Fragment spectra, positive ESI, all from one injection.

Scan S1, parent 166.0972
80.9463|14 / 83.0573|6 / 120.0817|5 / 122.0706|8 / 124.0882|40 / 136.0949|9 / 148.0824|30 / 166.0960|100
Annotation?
Ion formula probably C8H12N3O+. This scan alone may not settle the call. tR 13.3 min.

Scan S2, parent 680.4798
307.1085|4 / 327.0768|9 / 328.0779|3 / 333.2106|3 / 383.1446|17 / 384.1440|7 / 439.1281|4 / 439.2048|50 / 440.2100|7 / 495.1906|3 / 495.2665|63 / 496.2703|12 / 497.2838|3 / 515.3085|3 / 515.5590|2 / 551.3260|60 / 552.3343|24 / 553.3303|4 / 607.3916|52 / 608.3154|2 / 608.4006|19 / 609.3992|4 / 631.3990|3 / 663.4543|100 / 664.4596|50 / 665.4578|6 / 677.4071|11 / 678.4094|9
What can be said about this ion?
Likely Tris(2,4-di-tert-butylphenyl)phosphate, CC(C)(C)c1ccc(OP(=O)(Oc2ccc(C(C)(C)C)cc2C(C)(C)C)Oc2ccc(C(C)(C)C)cc2C(C)(C)C)c(C(C)(C)C)c1 or a close isomer (C42H63O4P, [M+NH4]+). Likely class: Organic phosphoric acids and derivatives. Confidence 0.82. tR 13.4 min.
Ranked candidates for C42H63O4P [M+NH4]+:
  Tris(2,4-di-tert-butylphenyl)phosphate, CC(C)(C)c1ccc(OP(=O)(Oc2ccc(C(C)(C)C)cc2C(C)(C)C)Oc2ccc(C(C)(C)C)cc2C(C)(C)C)c(C(C)(C)C)c1: 40%
  something else: 60%
Fragment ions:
  664.4596: C42H65O4P+•
  663.4543: C42H64O4P+ (NH3 lost)
  607.3916: C38H56O4P+ (C4H11N lost)
  552.3343: C34H49O4P+•
  551.3260: C34H48O4P+
  495.2665: C30H40O4P+

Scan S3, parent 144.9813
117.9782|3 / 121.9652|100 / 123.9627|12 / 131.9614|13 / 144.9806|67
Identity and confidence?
Likely inorganic or metal-containing ion. Confidence 0.80. tR 13.0 min.

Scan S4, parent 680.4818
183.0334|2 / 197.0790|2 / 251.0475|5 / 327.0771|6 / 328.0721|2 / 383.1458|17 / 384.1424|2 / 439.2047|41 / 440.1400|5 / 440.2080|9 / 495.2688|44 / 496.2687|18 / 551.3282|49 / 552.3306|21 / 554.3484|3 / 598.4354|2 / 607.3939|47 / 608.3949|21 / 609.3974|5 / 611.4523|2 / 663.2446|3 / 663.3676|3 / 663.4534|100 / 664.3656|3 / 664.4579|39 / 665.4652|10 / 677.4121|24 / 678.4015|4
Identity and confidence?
Likely Tris(2,4-di-tert-butylphenyl)phosphate, CC(C)(C)c1ccc(OP(=O)(Oc2ccc(C(C)(C)C)cc2C(C)(C)C)Oc2ccc(C(C)(C)C)cc2C(C)(C)C)c(C(C)(C)C)c1 or a close isomer (C42H63O4P, [M+NH4]+). Likely class: Organic phosphoric acids and derivatives. Confidence 0.74. tR 13.4 min.
Ranked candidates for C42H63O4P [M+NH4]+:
  Tris(2,4-di-tert-butylphenyl)phosphate, CC(C)(C)c1ccc(OP(=O)(Oc2ccc(C(C)(C)C)cc2C(C)(C)C)Oc2ccc(C(C)(C)C)cc2C(C)(C)C)c(C(C)(C)C)c1: 39%
  something else: 61%
Fragment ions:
  663.4534: C42H64O4P+ (NH3 lost)
  551.3282: C34H48O4P+
  496.2687: C30H41O4P+•

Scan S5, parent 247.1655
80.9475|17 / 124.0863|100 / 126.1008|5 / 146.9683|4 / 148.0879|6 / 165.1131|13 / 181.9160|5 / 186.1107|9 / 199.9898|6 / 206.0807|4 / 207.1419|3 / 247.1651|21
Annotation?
Ion formula probably C12H19N6+. This scan alone may not settle the call. Confidence 0.60. tR 13.2 min.
Fragment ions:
  247.1651: precursor
  165.1131: C8H13N4+ (C4H6N2 lost)
  124.0863: C6H10N3+

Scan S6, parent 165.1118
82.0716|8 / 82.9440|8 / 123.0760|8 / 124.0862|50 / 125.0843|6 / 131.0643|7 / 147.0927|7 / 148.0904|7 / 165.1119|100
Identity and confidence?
Ion formula probably C7H17O4+. tR 13.2 min.

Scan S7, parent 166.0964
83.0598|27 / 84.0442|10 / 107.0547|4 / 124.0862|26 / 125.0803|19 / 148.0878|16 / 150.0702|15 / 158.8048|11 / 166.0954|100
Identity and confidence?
Ion formula probably C8H12N3O+. This scan alone may not settle the call. tR 13.2 min.

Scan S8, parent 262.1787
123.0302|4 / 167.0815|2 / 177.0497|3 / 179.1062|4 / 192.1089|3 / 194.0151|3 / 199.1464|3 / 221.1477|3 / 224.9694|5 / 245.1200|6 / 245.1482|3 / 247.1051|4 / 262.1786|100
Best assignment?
Ion formula probably C16H24NO2+. This scan alone may not settle the call. tR 13.3 min.

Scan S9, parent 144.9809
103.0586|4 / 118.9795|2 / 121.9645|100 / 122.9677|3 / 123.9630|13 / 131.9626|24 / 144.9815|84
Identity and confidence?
Likely inorganic or metal-containing ion. Confidence 0.80. tR 13.0 min.

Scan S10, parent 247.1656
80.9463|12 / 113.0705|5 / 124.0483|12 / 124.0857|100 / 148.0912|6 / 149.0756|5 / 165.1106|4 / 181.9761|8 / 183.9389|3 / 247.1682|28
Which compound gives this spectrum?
Ion formula probably C12H19N6+. This scan alone may not settle the call. Confidence 0.62. tR 13.2 min.
Fragment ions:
  247.1682: precursor
  124.0857: C6H10N3+

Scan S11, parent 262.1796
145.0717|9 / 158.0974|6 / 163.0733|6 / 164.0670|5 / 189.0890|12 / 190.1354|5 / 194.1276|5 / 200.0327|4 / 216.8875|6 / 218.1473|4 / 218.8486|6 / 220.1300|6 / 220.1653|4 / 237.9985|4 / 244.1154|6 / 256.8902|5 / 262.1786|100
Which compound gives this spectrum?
Ion formula probably C16H24NO2+. tR 13.3 min.

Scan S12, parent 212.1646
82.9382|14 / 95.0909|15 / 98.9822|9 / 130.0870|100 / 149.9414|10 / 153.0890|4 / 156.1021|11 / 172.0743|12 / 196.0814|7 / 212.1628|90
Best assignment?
Ion formula C12H22NO2+; adduct and structure open. This scan alone may not settle the call. tR 13.3 min.

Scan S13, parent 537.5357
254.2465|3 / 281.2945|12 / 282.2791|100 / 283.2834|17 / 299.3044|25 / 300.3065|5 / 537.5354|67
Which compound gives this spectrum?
[M+H]+ of C34H68N2O2; a weak lead is N-[2-(hexadecanoylamino)ethyl]hexadecanamide, CCCCCCCCCCCCCCCC(=O)NCCNC(=O)CCCCCCCCCCCCCCC or something close to it. Likely class: Fatty Acyls. Confidence 0.68. tR 12.9 min.
Ranked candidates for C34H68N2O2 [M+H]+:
  N-[2-(hexadecanoylamino)ethyl]hexadecanamide, CCCCCCCCCCCCCCCC(=O)NCCNC(=O)CCCCCCCCCCCCCCC: 68%
  something else: 32%
Fragment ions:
  537.5354: precursor
  299.3044: C18H39N2O+
  282.2791: C18H36NO+
  281.2945: C18H37N2+

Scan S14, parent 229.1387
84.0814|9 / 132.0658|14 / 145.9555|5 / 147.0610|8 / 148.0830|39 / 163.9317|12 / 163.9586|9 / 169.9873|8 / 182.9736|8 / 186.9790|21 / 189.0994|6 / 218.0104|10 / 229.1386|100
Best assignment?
Low-mass fragments fit 84.0814 C5H10N+. No formula scored well. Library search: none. tR 13.1 min.

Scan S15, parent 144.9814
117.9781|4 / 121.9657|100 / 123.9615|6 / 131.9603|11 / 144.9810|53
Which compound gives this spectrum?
Likely inorganic or metal-containing ion. Confidence 0.80. tR 13.0 min.

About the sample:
Source: Mus musculus
Acquired on: Bruker impact HD (Q-TOF)
Study design: Untargeted metabolomics of maternal and fetal samples from mice at embryonic day 15.5 in a maternal immune stimulation (MIA) pregnancy model.
Sample: time: embryonic day 15.5
Title: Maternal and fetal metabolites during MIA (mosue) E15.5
